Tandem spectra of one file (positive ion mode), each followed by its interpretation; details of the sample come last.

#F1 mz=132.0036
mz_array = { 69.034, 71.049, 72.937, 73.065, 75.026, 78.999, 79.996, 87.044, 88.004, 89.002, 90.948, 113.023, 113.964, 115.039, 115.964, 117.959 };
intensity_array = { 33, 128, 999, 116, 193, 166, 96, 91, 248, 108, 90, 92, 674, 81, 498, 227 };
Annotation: Formula: undetermined. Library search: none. Observed at 2.5 min.

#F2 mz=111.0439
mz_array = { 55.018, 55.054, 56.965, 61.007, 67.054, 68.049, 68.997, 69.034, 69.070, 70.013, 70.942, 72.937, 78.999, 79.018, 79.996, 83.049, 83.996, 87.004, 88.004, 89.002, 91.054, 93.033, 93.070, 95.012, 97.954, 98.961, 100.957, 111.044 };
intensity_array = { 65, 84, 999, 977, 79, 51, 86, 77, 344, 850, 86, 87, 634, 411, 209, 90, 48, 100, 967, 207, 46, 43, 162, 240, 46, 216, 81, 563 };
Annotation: C6H7O2+; most likely C6H6O2 as [M+H]+. No structure assigned. Much of the strong signal is not assigned to this ion. Observed at 2.5 min.

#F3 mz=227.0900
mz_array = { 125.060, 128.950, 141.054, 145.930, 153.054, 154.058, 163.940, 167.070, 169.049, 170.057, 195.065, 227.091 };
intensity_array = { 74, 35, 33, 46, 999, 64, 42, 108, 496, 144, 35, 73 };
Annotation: [M+H]+ of C11H14O5; best candidate, uncertain: 2,6-dimethoxy-1-acetonylquinol, COC1=CC(=O)C=C(OC)C1(O)CC(C)=O. (p = 0.65). Observed at 2.7 min.
Chance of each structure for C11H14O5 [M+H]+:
  0.65 2,6-dimethoxy-1-acetonylquinol, COC1=CC(=O)C=C(OC)C1(O)CC(C)=O
  0.05 (2'-oxodelitpyrone A, CCC(=O)C(O)c1c(OC)cc(=O)oc1C
  0.03 COC1=C2C(=O)C(C)COC2(C)OC(O)=C1
  0.27 something else
Peaks:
  125.060: C7H9O2+
  153.054: C8H9O3+ (loss of C3H6O2)
  167.070: C9H11O3+ (loss of C2H4O2)
  169.049: C8H9O4+ (loss of C3H6O)
  170.057: C8H10O4+•
  227.091: C11H15O5+ (precursor)

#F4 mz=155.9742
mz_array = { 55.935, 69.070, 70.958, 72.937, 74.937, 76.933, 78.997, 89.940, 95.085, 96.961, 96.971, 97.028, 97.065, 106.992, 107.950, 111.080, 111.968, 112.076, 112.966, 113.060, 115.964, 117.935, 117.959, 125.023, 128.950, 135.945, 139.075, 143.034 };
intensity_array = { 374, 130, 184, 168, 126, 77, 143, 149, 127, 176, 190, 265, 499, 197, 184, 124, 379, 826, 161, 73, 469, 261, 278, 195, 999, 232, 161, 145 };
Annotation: Formula: undetermined. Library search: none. Observed at 2.6 min.

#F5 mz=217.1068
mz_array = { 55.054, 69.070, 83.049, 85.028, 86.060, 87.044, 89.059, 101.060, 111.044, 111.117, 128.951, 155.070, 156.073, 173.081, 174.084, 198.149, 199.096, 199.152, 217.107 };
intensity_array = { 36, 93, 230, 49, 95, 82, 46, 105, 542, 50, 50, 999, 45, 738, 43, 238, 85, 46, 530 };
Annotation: [M+H]+ of C10H16O5; best candidate, uncertain: Lactone G (AA-DEG), O=C1CCCCC(=O)OCCOCCO1. (p = 0.60). Observed at 2.5 min.
Chance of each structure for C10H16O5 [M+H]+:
  0.60 Lactone G (AA-DEG), O=C1CCCCC(=O)OCCOCCO1
  0.40 something else
Peaks:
  69.070: C5H9+
  83.049: C5H7O+
  85.028: C4H5O2+
  87.044: C4H7O2+
  89.059: C4H9O2+
  101.060: C5H9O2+
  111.044: C6H7O2+
  111.117: C8H15+
  155.070: C8H11O3+ (loss of C2H6O2)
  173.081: C8H13O4+ (loss of C2H4O)
  199.096: C10H15O4+ (loss of H2O)
  217.107: C10H17O5+ (precursor)

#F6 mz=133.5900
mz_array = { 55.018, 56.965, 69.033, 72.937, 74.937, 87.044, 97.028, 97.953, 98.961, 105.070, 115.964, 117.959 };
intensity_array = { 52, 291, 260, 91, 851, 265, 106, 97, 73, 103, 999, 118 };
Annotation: Likely inorganic or metal-containing ion. (p = 0.80). Observed at 2.7 min.

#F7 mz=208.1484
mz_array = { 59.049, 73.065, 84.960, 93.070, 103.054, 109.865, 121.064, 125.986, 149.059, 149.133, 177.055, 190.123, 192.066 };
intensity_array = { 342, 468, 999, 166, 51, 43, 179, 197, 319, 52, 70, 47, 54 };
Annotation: Fragments with one fitting formula: 59.049 C3H7O+. Formula: undetermined. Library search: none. Observed at 2.7 min.

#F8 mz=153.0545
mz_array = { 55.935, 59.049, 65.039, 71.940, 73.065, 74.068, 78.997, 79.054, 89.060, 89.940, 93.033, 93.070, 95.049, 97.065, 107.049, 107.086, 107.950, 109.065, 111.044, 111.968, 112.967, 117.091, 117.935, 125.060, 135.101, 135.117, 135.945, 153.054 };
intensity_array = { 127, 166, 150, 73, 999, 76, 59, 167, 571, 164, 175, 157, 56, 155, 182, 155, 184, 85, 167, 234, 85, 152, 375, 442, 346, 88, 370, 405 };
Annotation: Composition C8H9O3+; not identified further. Observed at 2.6 min.

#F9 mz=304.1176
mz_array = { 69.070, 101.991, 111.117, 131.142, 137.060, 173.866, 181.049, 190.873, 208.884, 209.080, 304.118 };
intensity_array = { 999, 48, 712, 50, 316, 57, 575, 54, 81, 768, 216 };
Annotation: Likely metal adduct ion. (p = 0.55). Observed at 2.5 min.

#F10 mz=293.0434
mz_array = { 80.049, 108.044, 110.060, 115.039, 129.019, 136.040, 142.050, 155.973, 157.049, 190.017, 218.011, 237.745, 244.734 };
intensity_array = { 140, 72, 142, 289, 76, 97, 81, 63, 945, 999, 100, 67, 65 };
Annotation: Ion formula probably C9H13N2O7S+. (p = 0.67). Observed at 2.6 min.
Chance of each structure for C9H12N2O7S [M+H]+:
  0.13 NC1(C(=O)NCC(=O)O)CS(=O)(=O)C2C(C(=O)O)C21 (in silico)
  0.03 NC1(C(=O)O)CS(=O)(=O)C2C(C(=O)NCC(=O)O)C21 (in silico)
  0.84 something else
Peaks:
  80.049: C5H6N+
  108.044: C6H6NO+
  110.060: C6H8NO+
  115.039: C5H7O3+
  129.019: C5H5O4+
  136.040: C7H6NO2+
  142.050: C6H8NO3+
  157.049: C7H9O4+
  190.017: C6H8NO4S+
  218.011: C7H8NO5S+ (loss of C2H5NO2)

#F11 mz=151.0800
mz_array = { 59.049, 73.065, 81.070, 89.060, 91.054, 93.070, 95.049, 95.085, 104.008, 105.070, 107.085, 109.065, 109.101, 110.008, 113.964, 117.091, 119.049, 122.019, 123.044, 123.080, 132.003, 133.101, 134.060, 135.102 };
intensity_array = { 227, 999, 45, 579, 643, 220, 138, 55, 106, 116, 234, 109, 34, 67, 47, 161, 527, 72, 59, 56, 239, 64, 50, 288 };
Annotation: Fragments with one fitting formula: 89.060 C4H9O2+, 59.049 C3H7O+. Formula: undetermined. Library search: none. Observed at 2.6 min.

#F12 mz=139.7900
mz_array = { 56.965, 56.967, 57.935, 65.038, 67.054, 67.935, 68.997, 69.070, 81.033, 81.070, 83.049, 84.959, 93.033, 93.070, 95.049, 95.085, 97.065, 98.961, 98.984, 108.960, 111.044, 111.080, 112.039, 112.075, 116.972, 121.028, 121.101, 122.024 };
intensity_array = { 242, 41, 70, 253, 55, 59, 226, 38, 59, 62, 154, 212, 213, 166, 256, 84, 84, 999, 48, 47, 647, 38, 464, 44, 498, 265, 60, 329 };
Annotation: Formula: undetermined. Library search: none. Observed at 2.6 min.

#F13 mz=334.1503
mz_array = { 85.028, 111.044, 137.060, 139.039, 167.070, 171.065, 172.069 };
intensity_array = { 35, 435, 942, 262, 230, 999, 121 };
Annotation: [M+NH4]+ of C14H20O8; a weak lead is vanilloloside, COc1cc(CO)ccc1OC1OC(CO)C(O)C(O)C1O or something close to it. (p = 0.63). Observed at 2.7 min.
Chance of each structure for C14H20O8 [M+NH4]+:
  0.12 vanilloloside, COc1cc(CO)ccc1OC1OC(CO)C(O)C(O)C1O
  0.09 2-Hydroxy-4-(2-hydroxyethyl)phenyl-beta-D-glucopyranoside, OCCc1ccc(OC2OC(CO)C(O)C(O)C2O)c(O)c1
  0.03 OCC1OC(OCCc2ccc(O)cc2O)C(O)C(O)C1O
  0.76 something else
Peaks:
  111.044: C6H7O2+
  137.060: C8H9O2+
  139.039: C7H7O3+
  167.070: C9H11O3+
  171.065: C8H11O4+

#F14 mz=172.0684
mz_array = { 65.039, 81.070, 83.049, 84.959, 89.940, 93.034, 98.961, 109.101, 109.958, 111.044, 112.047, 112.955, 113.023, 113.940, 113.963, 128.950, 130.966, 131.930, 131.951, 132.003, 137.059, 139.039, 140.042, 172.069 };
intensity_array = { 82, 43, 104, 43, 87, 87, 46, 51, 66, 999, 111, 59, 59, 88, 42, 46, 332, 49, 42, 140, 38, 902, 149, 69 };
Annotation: C8H11O4+; most likely C8H10O4 as [M+H]+. No structure assigned. The selected precursor is its M+1 isotope peak. (p = 0.90). Observed at 2.6 min.

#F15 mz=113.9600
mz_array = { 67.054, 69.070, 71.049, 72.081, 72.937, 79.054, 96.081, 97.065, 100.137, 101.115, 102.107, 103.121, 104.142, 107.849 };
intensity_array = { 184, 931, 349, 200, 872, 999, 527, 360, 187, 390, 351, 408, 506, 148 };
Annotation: Formula: undetermined. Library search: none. Observed at 2.7 min.

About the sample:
Organisms in the study include: Bacteria, Fungi
MS platform: Q Exactive Plus
Method: reverse phase LC-MS/MS, Q Exactive Plus
Material: wood shavings extract
Extract: 50% methanol soak
Title: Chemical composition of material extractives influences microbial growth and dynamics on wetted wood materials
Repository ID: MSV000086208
